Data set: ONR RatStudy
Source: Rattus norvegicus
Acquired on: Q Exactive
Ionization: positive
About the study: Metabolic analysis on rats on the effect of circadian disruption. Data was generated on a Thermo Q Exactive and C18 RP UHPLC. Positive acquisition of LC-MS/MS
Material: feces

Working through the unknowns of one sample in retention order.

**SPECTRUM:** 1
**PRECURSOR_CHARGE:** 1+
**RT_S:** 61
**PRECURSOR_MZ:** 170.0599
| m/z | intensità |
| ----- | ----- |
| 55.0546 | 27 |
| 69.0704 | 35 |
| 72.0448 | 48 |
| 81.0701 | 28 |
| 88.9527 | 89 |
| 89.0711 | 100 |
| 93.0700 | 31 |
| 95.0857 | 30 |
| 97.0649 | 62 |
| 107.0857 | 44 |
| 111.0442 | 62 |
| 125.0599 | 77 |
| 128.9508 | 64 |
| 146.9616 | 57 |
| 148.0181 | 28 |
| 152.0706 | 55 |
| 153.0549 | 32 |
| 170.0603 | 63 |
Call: Best ion formula, uncertain: C11H8NO+. Another ion of the same compound would help confirm this. Much of the strong signal is not assigned to this ion.

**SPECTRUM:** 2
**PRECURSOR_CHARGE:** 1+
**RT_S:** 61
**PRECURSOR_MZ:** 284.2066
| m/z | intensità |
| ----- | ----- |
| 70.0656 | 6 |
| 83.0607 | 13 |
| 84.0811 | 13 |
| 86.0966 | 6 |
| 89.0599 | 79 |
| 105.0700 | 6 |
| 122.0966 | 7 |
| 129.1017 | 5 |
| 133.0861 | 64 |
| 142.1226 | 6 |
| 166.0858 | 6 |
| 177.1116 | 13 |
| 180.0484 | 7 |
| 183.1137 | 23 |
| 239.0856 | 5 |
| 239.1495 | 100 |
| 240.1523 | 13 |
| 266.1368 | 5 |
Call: Losses from the precursor: C2H7N to 239.1495. C12H30NO6+; most likely C12H26O6 as [M+NH4]+. No structure assigned. Likely class: Organooxygen compounds. A better scan would help confirm this. Confidence 0.86.
Chance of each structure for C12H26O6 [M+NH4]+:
  3,6,9,12,15-Pentaoxaheptadecan-1-ol, CCOCCOCCOCCOCCOCCO, p=49%
  none of these, p=51%

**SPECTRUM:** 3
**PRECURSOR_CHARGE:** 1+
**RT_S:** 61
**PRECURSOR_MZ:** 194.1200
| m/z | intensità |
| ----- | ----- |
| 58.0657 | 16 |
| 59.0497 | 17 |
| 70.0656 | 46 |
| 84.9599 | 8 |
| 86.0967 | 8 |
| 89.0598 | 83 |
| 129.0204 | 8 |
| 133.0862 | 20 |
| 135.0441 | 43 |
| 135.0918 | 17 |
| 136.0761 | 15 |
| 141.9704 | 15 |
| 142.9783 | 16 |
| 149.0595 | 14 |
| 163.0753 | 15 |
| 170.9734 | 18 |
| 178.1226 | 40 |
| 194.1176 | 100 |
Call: Main product ions: 135.0441 C8H7O2+, 70.0656 C4H8N+. C11H16NO2+; most likely C11H15NO2 as [M+H]+. No structure assigned. Confidence 0.84.

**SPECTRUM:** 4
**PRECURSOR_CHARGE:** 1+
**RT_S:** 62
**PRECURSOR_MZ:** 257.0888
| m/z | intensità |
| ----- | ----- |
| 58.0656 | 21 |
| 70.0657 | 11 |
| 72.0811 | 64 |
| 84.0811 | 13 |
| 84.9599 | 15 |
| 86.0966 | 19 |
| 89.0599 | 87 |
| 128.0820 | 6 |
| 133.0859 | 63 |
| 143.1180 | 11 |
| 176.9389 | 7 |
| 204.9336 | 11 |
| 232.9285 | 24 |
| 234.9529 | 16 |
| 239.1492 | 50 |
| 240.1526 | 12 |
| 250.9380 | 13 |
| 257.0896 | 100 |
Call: Small ions: 89.0599 C4H9O2+, 86.0966 C5H12N+, 84.0811 C5H10N+, 72.0811 C4H10N+, 70.0657 C4H8N+, 58.0656 C3H8N+. Commonly read as 89.0599 (polyethylene glycol unit), 86.0966 (leucine or isoleucine immonium), 84.0811 (lysine or pipecolate immonium), though other structures fit.

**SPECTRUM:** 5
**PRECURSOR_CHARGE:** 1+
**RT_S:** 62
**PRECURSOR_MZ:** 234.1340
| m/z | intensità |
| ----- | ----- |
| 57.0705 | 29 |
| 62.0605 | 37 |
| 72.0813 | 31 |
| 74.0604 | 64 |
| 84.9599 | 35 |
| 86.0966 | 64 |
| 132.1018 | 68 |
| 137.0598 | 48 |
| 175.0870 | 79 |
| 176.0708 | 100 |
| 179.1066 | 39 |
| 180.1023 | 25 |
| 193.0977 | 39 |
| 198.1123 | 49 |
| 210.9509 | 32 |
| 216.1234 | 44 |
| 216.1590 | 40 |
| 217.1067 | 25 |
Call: Losses from the precursor: H2O to 216.1234, 2 H2O to 198.1123, 3 H2O to 180.1023, C6H10O5 to 72.0813. Assigned ions: 216.1234 C10H18NO4+, 198.1123 C10H16NO3+, 137.0598 C8H9O2+, 132.1018 C6H14NO2+, 86.0966 C5H12N+, 74.0604 C3H8NO+. C10H20NO5+; most likely C10H19NO5 as [M+H]+. No structure assigned. Confidence 0.95.

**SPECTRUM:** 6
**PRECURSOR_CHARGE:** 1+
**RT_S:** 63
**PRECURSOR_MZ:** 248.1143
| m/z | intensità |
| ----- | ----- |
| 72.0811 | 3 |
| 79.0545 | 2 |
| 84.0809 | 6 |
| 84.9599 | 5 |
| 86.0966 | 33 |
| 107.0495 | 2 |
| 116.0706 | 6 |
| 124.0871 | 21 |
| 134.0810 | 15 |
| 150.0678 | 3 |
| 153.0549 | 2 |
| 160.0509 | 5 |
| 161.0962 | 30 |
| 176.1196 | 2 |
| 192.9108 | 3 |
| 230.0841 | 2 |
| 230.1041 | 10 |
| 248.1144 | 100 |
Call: Losses from the precursor: H2O to 230.1041. Small ions: 134.0810 C5H12NO3+, 116.0706 C5H10NO2+, 86.0966 C5H12N+, 84.0809 C5H10N+, 79.0545 C6H7+, 72.0811 C4H10N+. Commonly read as 86.0966 (leucine or isoleucine immonium), 84.0809 (lysine or pipecolate immonium), though other structures fit.

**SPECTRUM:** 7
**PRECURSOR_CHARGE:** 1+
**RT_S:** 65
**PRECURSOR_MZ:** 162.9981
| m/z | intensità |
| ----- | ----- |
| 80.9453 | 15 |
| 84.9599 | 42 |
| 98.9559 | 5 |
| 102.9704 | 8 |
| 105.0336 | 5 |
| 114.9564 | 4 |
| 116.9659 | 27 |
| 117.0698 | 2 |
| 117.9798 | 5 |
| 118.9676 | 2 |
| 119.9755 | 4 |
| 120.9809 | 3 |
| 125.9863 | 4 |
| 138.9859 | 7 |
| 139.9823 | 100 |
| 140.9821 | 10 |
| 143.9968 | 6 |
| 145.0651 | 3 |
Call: Reads as inorganic or metal-containing ion. A better scan would help confirm this. Confidence 0.77.

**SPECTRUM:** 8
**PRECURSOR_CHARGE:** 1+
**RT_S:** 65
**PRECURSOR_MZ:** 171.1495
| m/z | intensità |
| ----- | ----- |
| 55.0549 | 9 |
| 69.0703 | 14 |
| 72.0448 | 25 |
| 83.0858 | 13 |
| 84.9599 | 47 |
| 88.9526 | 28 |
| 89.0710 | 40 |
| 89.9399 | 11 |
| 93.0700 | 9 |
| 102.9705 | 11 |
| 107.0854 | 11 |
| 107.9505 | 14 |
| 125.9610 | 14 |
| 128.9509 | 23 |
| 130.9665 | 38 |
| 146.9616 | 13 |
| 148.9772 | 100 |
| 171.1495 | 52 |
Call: Fragments: 89.0710 C3H9N2O+, 72.0448 C3H6NO+. Best ion formula, uncertain: C9H19N2O+. Much of the strong signal is not assigned to this ion.

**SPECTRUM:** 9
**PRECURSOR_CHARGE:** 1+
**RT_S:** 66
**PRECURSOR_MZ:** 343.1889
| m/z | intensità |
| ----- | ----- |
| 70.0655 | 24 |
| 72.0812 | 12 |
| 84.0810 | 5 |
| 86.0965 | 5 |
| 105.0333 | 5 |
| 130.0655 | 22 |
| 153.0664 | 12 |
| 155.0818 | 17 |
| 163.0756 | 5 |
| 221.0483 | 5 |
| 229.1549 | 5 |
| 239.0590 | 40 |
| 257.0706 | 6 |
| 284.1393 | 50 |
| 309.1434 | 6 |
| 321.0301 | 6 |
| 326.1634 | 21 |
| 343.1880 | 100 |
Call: Losses from the precursor: NH3 to 326.1634. C17H23N6O2+; most likely C17H22N6O2 as [M+H]+. No structure assigned. A better scan would help confirm this. Confidence 0.83.
Chance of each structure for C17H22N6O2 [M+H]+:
  NC(N)=NCCCC1NC(=O)C(Cc2c[nH]c3ccccc23)NC1=O, p=40%
  none of these, p=60%

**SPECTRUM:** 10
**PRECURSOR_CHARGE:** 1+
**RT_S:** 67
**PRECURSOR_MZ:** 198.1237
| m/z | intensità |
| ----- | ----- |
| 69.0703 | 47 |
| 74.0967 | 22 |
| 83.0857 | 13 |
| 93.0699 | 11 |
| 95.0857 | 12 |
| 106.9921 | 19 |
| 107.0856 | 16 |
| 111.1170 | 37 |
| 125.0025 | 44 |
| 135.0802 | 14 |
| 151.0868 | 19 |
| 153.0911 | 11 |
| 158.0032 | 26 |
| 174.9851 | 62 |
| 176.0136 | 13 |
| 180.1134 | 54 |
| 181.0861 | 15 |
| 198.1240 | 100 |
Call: Losses from the precursor: H2O to 180.1134. C9H16N3O2+; most likely C9H15N3O2 as [M+H]+. No structure assigned. A better scan would help confirm this. Confidence 0.78.

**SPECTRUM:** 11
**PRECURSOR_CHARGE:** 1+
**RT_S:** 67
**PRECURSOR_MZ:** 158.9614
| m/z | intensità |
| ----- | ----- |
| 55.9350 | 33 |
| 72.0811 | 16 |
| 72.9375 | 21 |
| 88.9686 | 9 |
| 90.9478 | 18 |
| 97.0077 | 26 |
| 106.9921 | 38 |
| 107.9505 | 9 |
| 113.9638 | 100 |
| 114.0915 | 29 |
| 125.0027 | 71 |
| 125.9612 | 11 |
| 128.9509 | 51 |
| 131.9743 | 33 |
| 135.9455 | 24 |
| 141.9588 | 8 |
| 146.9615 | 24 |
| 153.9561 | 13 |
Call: Reads as inorganic or metal-containing ion. Confidence 0.80.

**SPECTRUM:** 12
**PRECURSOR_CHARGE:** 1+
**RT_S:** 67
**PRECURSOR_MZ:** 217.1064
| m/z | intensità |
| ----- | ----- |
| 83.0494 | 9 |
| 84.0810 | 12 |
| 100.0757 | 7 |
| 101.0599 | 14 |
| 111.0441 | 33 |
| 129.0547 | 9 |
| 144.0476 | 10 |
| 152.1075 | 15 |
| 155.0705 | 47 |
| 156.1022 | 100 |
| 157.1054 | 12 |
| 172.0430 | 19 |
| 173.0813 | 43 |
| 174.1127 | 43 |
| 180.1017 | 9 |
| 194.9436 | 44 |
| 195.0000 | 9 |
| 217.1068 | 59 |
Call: Small ions: 152.1075 C9H14NO+, 84.0810 C5H10N+.

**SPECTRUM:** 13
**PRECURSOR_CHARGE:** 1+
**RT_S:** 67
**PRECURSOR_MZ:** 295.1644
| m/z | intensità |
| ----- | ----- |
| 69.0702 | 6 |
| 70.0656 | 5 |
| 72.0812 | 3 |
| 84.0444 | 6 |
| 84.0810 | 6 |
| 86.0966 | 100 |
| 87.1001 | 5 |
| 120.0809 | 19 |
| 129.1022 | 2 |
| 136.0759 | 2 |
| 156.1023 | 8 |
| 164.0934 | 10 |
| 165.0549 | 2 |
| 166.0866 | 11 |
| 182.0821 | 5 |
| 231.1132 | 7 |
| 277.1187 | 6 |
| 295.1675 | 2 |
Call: Main product ions: 166.0866 C9H12NO2+, 156.1023 C8H14NO2+, 120.0809 C8H10N+, 86.0966 C5H12N+. Likely H-Leu-Tyr-OH, CC(C)CC(N)C(=O)NC(Cc1ccc(O)cc1)C(=O)O or a close isomer (C15H22N2O4, [M+H]+). Likely class: Carboxylic acids and derivatives. Confidence 0.85.
Chance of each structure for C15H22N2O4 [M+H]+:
  Ile-Tyr, CCC(C)C(N)C(=O)NC(Cc1ccc(O)cc1)C(=O)O, p=27%
  H-Leu-Tyr-OH, CC(C)CC(N)C(=O)NC(Cc1ccc(O)cc1)C(=O)O, p=11%
  none of these, p=62%

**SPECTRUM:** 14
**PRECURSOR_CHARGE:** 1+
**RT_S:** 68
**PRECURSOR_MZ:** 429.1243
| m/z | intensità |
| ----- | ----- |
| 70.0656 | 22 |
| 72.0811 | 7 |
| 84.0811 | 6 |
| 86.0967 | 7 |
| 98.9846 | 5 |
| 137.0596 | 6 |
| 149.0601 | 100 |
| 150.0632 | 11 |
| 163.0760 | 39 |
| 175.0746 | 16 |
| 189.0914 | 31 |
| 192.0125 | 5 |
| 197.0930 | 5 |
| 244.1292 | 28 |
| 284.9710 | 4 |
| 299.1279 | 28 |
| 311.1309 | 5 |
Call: Small ions: 86.0967 C5H12N+, 84.0811 C5H10N+, 72.0811 C4H10N+, 70.0656 C4H8N+. Commonly read as 70.0656 (proline immonium), though other structures fit.

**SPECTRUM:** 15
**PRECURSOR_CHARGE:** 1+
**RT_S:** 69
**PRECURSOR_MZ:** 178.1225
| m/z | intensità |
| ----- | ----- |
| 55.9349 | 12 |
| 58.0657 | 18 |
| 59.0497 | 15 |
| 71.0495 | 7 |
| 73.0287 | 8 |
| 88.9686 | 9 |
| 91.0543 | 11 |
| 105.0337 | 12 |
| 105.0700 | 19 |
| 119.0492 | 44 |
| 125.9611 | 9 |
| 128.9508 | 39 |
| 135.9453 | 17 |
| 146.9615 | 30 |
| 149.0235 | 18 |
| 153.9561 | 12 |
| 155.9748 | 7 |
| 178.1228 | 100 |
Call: Losses from the precursor: C3H9N to 119.0492. Peaks explained: 119.0492 C8H7O+, 105.0700 C8H9+, 58.0657 C3H8N+. [M]+ of C11H16NO; best candidate, uncertain: trimethyl(phenacyl)azanium, C[N+](C)(C)CC(=O)c1ccccc1.

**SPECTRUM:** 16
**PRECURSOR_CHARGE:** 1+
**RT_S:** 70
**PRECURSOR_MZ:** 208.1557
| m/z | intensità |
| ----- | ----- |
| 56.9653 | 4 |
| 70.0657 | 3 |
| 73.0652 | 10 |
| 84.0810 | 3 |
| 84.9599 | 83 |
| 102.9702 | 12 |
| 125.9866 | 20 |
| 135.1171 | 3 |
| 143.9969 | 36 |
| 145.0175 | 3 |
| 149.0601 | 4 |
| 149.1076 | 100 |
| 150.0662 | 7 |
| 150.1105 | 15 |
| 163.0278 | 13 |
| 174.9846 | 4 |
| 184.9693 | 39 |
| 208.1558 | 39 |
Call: Best ion formula, uncertain: C9H22NO4+. This spectrum alone may not be enough to confirm it. Much of the strong signal is not assigned to this ion.

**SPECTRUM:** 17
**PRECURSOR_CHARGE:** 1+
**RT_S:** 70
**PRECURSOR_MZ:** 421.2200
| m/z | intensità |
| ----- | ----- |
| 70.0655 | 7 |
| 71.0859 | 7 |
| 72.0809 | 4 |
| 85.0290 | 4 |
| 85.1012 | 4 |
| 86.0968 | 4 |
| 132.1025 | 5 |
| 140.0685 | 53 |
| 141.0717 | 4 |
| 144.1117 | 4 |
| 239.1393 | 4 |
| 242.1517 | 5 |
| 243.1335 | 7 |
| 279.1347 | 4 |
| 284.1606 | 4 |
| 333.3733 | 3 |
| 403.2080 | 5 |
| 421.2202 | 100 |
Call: Small ions: 132.1025 C6H14NO2+, 86.0968 C5H12N+, 85.1012 C6H13+, 85.0290 C4H5O2+, 72.0809 C4H10N+, 71.0859 C5H11+, 70.0655 C4H8N+.

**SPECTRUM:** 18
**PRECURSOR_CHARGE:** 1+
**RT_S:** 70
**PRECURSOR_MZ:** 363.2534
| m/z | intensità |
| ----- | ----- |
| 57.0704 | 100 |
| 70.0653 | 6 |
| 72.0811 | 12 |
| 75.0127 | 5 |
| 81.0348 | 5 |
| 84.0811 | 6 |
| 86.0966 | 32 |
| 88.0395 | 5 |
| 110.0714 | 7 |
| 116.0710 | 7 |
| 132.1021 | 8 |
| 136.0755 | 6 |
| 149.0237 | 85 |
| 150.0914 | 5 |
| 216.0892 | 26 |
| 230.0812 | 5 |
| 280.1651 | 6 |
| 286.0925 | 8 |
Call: Small ions: 116.0710 C5H10NO2+, 88.0395 C3H6NO2+, 86.0966 C5H12N+, 84.0811 C5H10N+, 72.0811 C4H10N+, 70.0653 C4H8N+, 57.0704 C4H9+. Commonly read as 86.0966 (leucine or isoleucine immonium), though other structures fit.

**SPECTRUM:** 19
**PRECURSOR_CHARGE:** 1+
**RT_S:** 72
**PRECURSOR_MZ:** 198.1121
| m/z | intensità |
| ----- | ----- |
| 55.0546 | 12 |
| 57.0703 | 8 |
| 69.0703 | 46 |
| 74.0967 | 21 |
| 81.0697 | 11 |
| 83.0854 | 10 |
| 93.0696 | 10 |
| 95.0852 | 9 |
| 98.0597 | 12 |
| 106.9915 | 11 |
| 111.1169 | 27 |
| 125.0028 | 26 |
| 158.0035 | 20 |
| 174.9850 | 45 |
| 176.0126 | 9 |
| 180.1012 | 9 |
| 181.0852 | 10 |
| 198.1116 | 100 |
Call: Losses from the precursor: NH3 to 181.0852, H2O to 180.1012, C5H7NO3 to 69.0703. Main product ions: 111.1169 C8H15+, 74.0967 C4H12N+, 69.0703 C5H9+. Best ion formula, uncertain: C10H16NO3+. Confidence 0.78.

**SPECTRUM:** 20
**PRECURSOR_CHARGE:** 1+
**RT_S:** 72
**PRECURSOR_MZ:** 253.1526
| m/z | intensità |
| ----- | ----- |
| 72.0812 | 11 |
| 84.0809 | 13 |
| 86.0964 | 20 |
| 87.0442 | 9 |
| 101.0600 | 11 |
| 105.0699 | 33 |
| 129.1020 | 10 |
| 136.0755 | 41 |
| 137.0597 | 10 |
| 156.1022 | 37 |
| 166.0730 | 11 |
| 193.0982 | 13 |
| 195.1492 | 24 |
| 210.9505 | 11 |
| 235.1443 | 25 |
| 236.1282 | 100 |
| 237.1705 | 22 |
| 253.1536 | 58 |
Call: Best ion formula, uncertain: C11H22N2NaO3+. Likely class: Carboxylic acids and derivatives. A better scan would help confirm this. Confidence 0.71.

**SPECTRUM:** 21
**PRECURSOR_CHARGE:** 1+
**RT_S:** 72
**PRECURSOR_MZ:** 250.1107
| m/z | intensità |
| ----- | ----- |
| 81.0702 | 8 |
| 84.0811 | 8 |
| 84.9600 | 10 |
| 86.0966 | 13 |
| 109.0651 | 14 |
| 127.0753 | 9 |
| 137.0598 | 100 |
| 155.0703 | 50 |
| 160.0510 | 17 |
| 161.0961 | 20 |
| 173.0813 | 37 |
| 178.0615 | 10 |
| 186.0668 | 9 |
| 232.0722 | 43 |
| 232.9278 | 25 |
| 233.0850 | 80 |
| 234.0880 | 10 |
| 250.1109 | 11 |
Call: Losses from the precursor: NH3 to 233.0850. Main product ions: 233.0850 C10H17O4S+, 155.0703 C8H11O3+, 137.0598 C8H9O2+. C10H20NO4S+; most likely C10H16O4S as [M+NH4]+. No structure assigned. Confidence 0.81.

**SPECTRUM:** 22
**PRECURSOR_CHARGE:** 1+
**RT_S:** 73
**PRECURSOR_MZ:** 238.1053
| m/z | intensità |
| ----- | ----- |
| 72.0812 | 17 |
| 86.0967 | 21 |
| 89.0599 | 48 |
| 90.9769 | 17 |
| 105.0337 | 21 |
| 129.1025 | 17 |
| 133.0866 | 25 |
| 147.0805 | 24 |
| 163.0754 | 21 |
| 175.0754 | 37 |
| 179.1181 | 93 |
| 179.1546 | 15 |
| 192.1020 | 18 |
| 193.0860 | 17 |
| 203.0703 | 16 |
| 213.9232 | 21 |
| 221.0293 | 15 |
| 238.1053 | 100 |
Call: Best ion formula, uncertain: C10H17NNaO4+. A better scan would help confirm this.

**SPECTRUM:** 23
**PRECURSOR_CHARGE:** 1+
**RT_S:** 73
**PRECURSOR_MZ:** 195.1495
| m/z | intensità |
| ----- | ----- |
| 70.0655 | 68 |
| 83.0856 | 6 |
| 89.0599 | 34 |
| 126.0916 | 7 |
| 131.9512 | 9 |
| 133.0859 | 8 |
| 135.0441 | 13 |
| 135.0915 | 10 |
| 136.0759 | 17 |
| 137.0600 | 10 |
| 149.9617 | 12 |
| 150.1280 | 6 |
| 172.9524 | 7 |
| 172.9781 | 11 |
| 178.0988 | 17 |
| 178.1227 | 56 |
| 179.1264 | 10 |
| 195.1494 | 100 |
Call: Losses from the precursor: NH3 to 178.1227, C3H9N to 136.0759. C11H19N2O+; most likely C11H15NO as [M+NH4]+. No structure assigned. A better scan would help confirm this. Confidence 0.80.

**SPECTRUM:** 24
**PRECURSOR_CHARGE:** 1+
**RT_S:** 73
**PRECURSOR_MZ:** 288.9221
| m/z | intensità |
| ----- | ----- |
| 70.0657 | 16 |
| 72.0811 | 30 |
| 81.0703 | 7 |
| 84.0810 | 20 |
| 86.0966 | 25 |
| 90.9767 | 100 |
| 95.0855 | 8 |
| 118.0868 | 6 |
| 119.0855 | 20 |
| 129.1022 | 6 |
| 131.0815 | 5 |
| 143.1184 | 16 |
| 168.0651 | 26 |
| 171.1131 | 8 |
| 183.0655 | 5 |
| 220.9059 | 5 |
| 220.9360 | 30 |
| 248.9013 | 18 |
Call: Reads as inorganic or metal-containing ion. A better scan would help confirm this. Confidence 0.78.

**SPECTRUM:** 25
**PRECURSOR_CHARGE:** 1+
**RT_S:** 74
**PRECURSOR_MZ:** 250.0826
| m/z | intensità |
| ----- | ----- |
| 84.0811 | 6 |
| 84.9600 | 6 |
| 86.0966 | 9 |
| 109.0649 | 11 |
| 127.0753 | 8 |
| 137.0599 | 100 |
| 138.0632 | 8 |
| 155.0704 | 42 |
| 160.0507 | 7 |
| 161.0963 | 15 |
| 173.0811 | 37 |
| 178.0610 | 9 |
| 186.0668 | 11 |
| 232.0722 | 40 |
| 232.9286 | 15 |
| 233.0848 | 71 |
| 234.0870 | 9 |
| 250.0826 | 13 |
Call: Losses from the precursor: H2O to 232.0722, CH2O2 + H2O to 186.0668. Assigned ions: 232.0722 C11H10N3O3+, 155.0704 C8H11O3+, 137.0599 C8H9O2+, 109.0649 C7H9O+. C11H12N3O4+; most likely C11H11N3O4 as [M+H]+. No structure assigned. Confidence 0.70.
